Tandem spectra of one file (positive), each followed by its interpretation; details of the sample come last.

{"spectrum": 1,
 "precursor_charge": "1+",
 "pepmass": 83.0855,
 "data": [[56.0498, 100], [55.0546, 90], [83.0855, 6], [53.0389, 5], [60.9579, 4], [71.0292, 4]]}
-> Ion formula C6H11+; adduct and structure open. Possibly formed in the source. Eluted at 0.2 min.

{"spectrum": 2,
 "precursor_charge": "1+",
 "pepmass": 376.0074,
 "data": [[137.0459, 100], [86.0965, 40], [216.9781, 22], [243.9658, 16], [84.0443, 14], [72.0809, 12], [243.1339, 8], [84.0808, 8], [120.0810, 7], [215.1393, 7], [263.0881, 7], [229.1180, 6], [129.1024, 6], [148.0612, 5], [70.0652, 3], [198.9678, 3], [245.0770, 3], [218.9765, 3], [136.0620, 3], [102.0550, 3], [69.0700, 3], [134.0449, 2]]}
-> Neutral losses: C5H8O4 to 243.9658. By mass alone: 137.0459 C5H5N4O+, 129.1024 C6H13N2O+, 120.0810 C8H10N+, 86.0965 C5H12N+, 84.0808 C5H10N+, 84.0443 C4H6NO+, 72.0809 C4H10N+. No confident formula. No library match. Eluted at 0.5 min.

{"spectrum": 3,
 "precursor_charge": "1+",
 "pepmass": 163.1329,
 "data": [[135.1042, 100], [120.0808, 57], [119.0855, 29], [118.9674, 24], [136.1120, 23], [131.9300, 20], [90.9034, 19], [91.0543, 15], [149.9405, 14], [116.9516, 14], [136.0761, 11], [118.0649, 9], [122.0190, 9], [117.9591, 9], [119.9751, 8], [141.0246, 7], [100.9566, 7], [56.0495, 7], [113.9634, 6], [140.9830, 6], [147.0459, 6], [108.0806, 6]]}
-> No confident formula. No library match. Eluted at 0.5 min.

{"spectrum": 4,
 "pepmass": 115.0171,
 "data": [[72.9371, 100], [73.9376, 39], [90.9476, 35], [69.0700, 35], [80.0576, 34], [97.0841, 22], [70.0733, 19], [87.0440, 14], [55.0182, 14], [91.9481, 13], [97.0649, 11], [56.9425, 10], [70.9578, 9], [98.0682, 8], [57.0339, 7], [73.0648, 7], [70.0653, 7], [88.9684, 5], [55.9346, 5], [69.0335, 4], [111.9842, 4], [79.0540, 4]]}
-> No confident formula. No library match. Eluted at 0.7 min.

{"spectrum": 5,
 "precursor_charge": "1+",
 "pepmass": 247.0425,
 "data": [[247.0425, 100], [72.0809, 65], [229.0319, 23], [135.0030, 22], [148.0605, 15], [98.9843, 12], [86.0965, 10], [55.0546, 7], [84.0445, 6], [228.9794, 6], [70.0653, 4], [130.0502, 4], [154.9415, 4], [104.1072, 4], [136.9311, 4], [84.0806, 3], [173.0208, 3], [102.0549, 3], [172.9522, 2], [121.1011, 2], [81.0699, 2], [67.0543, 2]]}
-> Neutral losses: H2O to 229.0319. By mass alone: 84.0445 C4H6NO+. No confident formula. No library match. Eluted at 0.3 min.

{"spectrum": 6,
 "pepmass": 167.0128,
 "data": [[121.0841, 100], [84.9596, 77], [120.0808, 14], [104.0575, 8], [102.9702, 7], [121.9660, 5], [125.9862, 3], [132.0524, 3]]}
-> Probably not a sample metabolite as such: calcium adduct ion, CaC5H7N2O2+. A better scan would help confirm this. Eluted at 0.7 min.

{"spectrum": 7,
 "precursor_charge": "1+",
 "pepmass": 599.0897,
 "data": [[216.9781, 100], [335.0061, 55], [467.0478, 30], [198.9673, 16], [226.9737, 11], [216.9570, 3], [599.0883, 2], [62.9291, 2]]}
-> Neutral losses: C5H8O4 to 467.0478. No confident formula. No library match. Eluted at 0.5 min.

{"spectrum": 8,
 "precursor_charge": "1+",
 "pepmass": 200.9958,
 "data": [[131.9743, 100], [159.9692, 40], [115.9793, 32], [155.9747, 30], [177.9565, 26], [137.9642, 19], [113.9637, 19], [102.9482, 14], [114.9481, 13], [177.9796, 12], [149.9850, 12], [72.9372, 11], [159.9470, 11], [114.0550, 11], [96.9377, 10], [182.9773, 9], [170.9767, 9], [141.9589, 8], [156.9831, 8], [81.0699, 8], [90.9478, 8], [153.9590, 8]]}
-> Likely inorganic or metal-containing ion. Eluted at 0.9 min.

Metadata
Mass spectrometer: Q Exactive
Study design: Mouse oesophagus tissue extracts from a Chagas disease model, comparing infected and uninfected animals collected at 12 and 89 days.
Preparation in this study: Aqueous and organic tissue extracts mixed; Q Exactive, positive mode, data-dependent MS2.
Method: Q Exactive, positive mode, ddMS2
Run type: pooled QC
Project: Mice GIMap Oesophagus Positive
Accession: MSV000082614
